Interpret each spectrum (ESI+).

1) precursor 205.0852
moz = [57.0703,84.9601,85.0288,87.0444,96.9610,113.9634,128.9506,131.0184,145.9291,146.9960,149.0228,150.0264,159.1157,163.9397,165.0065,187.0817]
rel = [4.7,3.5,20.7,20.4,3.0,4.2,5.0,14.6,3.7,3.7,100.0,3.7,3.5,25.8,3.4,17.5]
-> Mass differences fit C4H8 to 149.0228. Assigned ions: 149.0228 C8H5O3+, 85.0288 C4H5O2+. Ion formula probably C12H13O3+. (p = 0.86). tR 85 s.
Structure candidates, most likely first: Monobutyl phthalate, CCCCOC(=O)c1ccccc1C(=O)O as [M+H-H2O]+, p=0.15 | 5'-methylspiro[2-benzofuran-3,2'-oxolane]-1-one, CC1CCC2(OC(=O)c3ccccc32)O1 as [M+H]+, p=0.08 | 4-(3-methylbut-2-enoyl)benzoic acid, CC(C)=CC(=O)c1ccc(C(=O)O)cc1 as [M+H]+, p=0.05 | not listed, p=0.72

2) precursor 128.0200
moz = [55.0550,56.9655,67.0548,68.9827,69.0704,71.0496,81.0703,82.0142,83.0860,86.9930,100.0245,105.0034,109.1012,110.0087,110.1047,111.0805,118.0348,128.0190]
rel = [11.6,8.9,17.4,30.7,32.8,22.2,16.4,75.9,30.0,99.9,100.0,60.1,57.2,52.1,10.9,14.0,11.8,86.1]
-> Likely magnesium adduct ion: MgC3H6NO3+. (p = 0.56). tR 83 s.

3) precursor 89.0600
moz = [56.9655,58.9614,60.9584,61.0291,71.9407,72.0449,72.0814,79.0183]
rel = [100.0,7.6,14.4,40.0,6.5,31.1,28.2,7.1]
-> Mass differences fit C2H4 to 61.0291. Composition C4H9O2+; not identified further. A better scan would help confirm this. Some main peaks are unassigned, so the spectrum may be mixed. tR 78 s.

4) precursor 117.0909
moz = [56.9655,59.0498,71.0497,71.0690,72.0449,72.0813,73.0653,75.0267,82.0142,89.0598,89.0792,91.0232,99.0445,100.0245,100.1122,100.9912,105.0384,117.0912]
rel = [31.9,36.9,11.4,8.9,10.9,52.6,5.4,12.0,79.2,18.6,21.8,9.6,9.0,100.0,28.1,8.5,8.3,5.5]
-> Mass differences fit C2H4 to 89.0598, C2H6O to 71.0497. Peaks explained: 89.0598 C4H9O2+, 73.0653 C4H9O+, 71.0497 C4H7O+, 59.0498 C3H7O+. Ion formula probably C6H13O2+. Some main peaks are unassigned, so the spectrum may be mixed. tR 85 s.

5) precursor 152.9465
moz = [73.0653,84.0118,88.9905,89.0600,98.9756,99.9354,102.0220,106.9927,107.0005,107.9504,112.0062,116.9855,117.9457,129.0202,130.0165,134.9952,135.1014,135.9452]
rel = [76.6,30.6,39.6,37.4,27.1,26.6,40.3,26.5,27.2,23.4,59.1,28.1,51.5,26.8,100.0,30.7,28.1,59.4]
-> Not annotated. tR 77 s.

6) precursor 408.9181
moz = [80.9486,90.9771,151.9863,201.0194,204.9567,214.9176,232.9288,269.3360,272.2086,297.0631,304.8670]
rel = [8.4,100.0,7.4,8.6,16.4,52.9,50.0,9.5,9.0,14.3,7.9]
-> Reads as inorganic or metal-containing ion. (p = 0.80). tR 78 s.

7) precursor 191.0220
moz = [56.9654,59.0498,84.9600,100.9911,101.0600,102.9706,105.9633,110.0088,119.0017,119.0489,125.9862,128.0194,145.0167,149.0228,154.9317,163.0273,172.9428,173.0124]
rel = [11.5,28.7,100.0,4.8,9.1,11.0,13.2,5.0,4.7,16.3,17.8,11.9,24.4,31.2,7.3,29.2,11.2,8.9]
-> Likely calcium adduct ion: CaC5H11O5+. (p = 0.63). tR 82 s.

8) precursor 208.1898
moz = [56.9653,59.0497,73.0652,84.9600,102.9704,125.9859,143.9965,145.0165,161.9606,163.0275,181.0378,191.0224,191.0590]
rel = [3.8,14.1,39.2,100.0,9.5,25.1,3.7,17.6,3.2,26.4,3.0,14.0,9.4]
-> Ion formula probably C10H26NO3+. A better scan would help confirm this. Some main peaks are unassigned, so the spectrum may be mixed. tR 81 s.

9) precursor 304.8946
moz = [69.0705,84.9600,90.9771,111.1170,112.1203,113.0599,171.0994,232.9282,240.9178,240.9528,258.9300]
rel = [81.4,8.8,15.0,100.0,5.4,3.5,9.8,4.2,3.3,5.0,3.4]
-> Reads as inorganic or metal-containing ion. A better scan would help confirm this. (p = 0.78). tR 77 s.

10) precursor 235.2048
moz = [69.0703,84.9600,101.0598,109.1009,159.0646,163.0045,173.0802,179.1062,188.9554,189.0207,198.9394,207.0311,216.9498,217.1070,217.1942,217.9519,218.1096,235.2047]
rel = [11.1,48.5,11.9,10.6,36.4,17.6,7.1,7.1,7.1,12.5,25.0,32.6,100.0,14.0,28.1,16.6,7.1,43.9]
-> Mass differences fit H2O to 217.1942. Composition C16H27O+; not identified further. A better scan would help confirm this. Some main peaks are unassigned, so the spectrum may be mixed. tR 84 s.

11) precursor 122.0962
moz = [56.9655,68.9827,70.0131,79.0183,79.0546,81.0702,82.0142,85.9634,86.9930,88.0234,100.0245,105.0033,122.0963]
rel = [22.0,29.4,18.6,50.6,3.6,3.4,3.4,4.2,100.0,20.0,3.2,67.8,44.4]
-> Ion formula probably C8H12N+. A better scan would help confirm this. Some main peaks are unassigned, so the spectrum may be mixed. tR 80 s.

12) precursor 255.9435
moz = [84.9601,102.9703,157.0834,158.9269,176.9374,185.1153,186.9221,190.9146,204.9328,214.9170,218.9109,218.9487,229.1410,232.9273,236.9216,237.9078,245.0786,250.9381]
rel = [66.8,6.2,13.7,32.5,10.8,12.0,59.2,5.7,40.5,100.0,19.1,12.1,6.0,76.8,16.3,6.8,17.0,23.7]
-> Reads as inorganic or metal-containing ion. (p = 0.80). tR 76 s.

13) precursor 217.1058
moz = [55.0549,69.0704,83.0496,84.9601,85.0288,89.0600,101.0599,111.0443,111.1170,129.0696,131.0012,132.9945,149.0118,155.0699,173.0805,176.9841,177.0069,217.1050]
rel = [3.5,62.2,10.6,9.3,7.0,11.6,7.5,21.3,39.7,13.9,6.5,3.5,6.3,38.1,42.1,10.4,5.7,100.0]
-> Formula candidates: C10H17O5+ (score 0.87, explains 75%). Top candidate: [M+H]+ of C10H16O5. Assuming C10H17O5+: fragment formulas: 173.0805 C8H13O4+, 111.1170 C8H15+, 69.0704 C5H9+. tR 84 s.

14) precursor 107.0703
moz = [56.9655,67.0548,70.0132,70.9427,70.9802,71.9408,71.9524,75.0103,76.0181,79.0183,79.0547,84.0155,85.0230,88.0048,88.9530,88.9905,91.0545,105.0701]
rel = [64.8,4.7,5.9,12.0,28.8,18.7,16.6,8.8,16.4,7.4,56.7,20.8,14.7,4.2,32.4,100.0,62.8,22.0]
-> Composition C4H11O3+; not identified further. A better scan would help confirm this. Some main peaks are unassigned, so the spectrum may be mixed. tR 82 s.

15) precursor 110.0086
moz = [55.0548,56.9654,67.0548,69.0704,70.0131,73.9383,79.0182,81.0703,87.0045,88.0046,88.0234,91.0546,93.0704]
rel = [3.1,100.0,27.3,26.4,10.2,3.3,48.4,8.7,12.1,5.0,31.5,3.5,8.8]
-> Not annotated. tR 83 s.

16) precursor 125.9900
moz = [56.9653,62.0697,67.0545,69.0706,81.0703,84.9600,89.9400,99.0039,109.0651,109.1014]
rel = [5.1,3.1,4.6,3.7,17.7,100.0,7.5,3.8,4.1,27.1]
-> Reads as inorganic or metal-containing ion. (p = 0.80). tR 81 s.

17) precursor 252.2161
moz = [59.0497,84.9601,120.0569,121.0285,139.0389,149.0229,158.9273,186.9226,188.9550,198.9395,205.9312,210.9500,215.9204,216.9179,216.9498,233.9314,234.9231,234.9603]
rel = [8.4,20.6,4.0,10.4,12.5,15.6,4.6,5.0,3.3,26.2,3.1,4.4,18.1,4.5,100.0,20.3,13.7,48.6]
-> Ion formula probably C12H30NO4+. The call may need more than this one scan. Some main peaks are unassigned, so the spectrum may be mixed. tR 78 s.

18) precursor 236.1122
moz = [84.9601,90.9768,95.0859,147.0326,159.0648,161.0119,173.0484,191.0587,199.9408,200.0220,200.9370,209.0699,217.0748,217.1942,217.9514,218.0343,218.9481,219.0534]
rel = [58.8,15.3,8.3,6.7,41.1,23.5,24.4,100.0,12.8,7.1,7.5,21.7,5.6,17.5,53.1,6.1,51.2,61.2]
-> Fragments: 159.0648 C7H11O4+, 95.0859 C7H11+. C9H18NO6+; most likely C9H14O6 as [M+NH4]+. No structure assigned. Some main peaks are unassigned, so the spectrum may be mixed. tR 80 s.

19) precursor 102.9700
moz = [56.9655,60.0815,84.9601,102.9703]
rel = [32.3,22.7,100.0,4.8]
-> Mass differences fit H2O to 84.9601, CH2O2 to 56.9655. tR 81 s.

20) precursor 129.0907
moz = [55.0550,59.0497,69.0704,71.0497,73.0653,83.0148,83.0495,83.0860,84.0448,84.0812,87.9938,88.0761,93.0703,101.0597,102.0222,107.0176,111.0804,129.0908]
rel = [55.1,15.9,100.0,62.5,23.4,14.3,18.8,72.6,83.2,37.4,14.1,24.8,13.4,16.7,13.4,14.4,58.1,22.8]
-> Mass differences fit H2O to 111.0804, CH2O2 to 83.0860, C2H6O to 83.0495, C2H4O2 to 69.0704. Small ions: 84.0448 C4H6NO+, 83.0860 C6H11+, 71.0497 C4H7O+, 69.0704 C5H9+, 55.0550 C4H7+. Often a marker: 84.0448 (glutamate or glutamine fragment); isomers are possible. tR 85 s.

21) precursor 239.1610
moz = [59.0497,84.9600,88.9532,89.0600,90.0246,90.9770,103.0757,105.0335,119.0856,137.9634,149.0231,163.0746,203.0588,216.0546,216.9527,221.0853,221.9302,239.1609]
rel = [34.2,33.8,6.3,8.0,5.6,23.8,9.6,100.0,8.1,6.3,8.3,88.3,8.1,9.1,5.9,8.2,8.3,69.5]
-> Ion formula probably C12H24NaO3+. The call may need more than this one scan. tR 79 s.

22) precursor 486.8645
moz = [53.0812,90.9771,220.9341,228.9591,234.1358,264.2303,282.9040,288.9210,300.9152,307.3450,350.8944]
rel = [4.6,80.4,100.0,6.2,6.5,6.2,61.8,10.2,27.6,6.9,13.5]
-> Reads as inorganic or metal-containing ion. (p = 0.80). tR 77 s.

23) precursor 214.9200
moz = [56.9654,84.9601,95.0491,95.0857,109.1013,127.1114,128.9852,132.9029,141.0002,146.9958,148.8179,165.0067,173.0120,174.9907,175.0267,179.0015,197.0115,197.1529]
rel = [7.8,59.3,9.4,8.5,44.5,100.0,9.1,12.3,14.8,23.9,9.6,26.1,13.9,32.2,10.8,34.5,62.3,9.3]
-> No confident match or formula. tR 78 s.

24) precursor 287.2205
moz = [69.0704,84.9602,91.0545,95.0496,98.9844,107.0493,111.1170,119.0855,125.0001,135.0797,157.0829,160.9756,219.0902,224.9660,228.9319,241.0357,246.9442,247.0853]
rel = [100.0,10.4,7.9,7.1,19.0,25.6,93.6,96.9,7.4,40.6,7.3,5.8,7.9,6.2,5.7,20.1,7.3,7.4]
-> Fragment formulas: 119.0855 C9H11+, 69.0704 C5H9+. [M+H]+ of C16H30O4, probably 2,2,4-Trimethyl-1,3-pentadienol diisobutyrate, CC(C)C(=O)OCC(C)(C)C(OC(=O)C(C)C)C(C)C. (p = 0.79). tR 83 s.
Structure candidates for C16H30O4 [M+H]+, most likely first: 2,2,4-Trimethyl-1,3-pentadienol diisobutyrate, CC(C)C(=O)OCC(C)(C)C(OC(=O)C(C)C)C(C)C, p=0.79 | not listed, p=0.21

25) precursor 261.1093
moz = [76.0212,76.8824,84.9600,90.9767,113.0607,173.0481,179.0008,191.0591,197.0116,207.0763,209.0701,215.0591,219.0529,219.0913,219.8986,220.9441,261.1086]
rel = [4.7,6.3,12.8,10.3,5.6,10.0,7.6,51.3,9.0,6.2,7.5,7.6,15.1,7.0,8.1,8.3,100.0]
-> Composition C13H18NaO4+; not identified further. Another ion of the same compound would help confirm this. tR 82 s.

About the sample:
Listed for the study as a whole: Bacteria, Fungi
Instrument: Q Exactive Plus
Preparation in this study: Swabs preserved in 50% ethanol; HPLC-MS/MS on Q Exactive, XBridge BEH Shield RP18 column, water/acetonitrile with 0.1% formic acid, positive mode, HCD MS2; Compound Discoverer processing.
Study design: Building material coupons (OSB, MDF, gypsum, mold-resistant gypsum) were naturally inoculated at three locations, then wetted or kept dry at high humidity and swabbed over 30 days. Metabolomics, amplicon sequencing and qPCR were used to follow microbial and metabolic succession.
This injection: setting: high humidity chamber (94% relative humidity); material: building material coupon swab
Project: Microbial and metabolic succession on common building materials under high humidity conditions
